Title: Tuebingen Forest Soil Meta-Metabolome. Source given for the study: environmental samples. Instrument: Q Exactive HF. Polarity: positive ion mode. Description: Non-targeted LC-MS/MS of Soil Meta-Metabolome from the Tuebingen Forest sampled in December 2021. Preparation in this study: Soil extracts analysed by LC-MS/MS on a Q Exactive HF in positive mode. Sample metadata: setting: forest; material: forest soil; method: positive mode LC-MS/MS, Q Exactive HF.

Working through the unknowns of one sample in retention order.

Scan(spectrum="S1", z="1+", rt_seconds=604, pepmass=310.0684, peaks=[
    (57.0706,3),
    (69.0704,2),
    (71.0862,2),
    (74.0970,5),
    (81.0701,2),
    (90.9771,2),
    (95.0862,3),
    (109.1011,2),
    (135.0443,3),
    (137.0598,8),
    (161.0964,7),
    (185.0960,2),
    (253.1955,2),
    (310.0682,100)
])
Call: Fragments with one fitting formula: 109.1011 C8H13+, 95.0862 C7H11+, 81.0701 C6H9+, 74.0970 C4H12N+, 69.0704 C5H9+. Candidate ion formulas, none certain: C10H17NO8P+, score 0.20.

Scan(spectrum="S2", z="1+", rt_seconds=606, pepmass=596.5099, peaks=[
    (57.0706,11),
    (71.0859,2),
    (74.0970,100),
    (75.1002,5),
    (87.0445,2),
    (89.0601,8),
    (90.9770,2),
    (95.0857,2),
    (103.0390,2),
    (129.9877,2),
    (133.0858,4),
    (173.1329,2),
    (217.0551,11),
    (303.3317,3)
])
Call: Fragments with one fitting formula: 89.0601 C4H9O2+, 74.0970 C4H12N+.

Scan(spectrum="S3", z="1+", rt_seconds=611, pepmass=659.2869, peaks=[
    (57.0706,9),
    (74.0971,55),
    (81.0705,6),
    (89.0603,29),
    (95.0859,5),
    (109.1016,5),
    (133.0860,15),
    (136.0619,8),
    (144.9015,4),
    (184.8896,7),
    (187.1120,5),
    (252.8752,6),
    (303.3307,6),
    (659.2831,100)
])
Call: Fragments with one fitting formula: 136.0619 C5H6N5+, 133.0860 C6H13O3+, 109.1016 C8H13+, 95.0859 C7H11+, 89.0603 C4H9O2+, 81.0705 C6H9+. Possible markers: 136.0619 (protonated adenine), 133.0860 (polyethylene glycol unit), 89.0603 (polyethylene glycol unit).

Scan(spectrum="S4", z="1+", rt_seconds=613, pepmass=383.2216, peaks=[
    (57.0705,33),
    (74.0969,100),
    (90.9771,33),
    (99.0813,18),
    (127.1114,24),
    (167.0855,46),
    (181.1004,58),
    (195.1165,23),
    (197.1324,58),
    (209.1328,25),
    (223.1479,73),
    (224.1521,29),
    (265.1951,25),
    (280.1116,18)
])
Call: Ion formula probably C24H31O4+. Estimated probability 0.90.
Annotated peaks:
  265.1951 C20H25+
  223.1479 C17H19+
  209.1328 C16H17+
  197.1324 C15H17+
  195.1165 C15H15+
  167.0855 C13H11+
  127.1114 C8H15O+
  99.0813 C6H11O+
  57.0705 C4H9+

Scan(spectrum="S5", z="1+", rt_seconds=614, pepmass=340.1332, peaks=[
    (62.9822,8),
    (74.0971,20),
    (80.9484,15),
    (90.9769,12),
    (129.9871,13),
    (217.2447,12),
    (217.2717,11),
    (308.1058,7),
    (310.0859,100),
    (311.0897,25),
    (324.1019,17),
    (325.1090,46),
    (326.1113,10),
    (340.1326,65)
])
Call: No annotation.

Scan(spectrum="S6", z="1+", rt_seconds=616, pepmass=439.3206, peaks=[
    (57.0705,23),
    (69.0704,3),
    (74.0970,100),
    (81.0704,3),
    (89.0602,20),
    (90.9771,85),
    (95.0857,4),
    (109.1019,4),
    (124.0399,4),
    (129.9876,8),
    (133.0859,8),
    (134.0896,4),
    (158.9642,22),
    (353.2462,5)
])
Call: Ion formula probably C29H43O3+. Another ion of the same compound would help confirm this. Some main peaks are unassigned, so the spectrum may be mixed.

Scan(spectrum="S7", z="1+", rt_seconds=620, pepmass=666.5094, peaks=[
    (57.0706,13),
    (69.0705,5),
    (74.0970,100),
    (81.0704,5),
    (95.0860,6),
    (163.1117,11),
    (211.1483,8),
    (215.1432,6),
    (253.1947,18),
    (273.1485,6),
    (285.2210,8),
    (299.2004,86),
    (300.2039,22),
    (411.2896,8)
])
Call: Fragments with one fitting formula: 163.1117 C11H15O+, 95.0860 C7H11+, 74.0970 C4H12N+.

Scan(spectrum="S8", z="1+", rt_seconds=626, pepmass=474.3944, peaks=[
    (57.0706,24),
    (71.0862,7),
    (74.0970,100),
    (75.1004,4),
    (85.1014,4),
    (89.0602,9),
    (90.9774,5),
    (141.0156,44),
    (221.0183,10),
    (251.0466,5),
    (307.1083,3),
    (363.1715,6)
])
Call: Ion C30H52NO3+, likely [M+H]+ of C30H51NO3; structure open. Estimated probability 0.73.
Annotated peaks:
  74.0970 C4H12N+
  71.0862 C5H11+
  57.0706 C4H9+

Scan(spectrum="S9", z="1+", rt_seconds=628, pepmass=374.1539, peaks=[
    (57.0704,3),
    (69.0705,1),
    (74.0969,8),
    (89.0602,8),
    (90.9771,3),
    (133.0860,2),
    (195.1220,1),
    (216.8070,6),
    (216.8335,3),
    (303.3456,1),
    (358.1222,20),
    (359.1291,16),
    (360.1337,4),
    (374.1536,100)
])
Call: Fragments with one fitting formula: 133.0860 C6H13O3+, 89.0602 C4H9O2+, 74.0969 C4H12N+, 57.0704 C4H9+. Possible markers: 89.0602 (polyethylene glycol unit).

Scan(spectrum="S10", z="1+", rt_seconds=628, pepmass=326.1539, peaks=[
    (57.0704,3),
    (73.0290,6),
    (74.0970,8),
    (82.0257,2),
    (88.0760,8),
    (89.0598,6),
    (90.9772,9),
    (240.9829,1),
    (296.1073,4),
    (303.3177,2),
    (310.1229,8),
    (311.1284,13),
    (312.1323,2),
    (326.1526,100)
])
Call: Fragments with one fitting formula: 89.0598 C4H9O2+, 88.0760 C4H10NO+, 74.0970 C4H12N+, 73.0290 C3H5O2+, 57.0704 C4H9+. Possible markers: 89.0598 (polyethylene glycol unit).

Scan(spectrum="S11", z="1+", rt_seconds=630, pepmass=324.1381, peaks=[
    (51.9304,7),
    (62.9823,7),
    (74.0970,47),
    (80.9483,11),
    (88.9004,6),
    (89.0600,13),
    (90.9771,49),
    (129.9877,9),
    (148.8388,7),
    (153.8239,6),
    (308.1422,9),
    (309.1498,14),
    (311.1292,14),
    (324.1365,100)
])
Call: Fragments with one fitting formula: 89.0600 C4H9O2+, 74.0970 C4H12N+. Possible markers: 89.0600 (polyethylene glycol unit).

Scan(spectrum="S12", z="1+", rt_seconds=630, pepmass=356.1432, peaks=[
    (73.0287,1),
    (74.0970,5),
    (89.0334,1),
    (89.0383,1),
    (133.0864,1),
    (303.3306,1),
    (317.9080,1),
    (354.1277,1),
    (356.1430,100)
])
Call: Fragments with one fitting formula: 133.0864 C6H13O3+, 89.0383 C7H5+, 74.0970 C4H12N+, 73.0287 C3H5O2+.

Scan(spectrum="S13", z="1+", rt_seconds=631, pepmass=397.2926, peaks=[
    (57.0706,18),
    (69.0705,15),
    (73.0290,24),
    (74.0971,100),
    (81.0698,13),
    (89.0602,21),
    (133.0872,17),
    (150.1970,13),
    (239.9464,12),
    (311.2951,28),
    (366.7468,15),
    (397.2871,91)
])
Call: Fragments with one fitting formula: 89.0602 C4H9O2+, 81.0698 C6H9+, 74.0971 C4H12N+, 73.0290 C3H5O2+, 69.0705 C5H9+. Possible markers: 89.0602 (polyethylene glycol unit).

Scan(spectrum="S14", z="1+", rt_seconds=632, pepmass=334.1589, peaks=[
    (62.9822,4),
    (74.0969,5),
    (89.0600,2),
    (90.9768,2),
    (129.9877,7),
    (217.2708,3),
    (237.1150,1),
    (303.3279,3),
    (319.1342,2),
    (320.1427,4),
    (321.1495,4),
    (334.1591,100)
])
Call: Fragments with one fitting formula: 89.0600 C4H9O2+, 74.0969 C4H12N+. Possible markers: 89.0600 (polyethylene glycol unit).

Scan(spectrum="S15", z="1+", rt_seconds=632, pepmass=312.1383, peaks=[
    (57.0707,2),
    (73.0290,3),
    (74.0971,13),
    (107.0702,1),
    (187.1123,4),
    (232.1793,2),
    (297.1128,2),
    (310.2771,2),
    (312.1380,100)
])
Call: Fragments with one fitting formula: 74.0971 C4H12N+. Candidate ion formulas, none certain: C22H18NO+, score 0.58; C14H22N3O3S+, score 0.10.
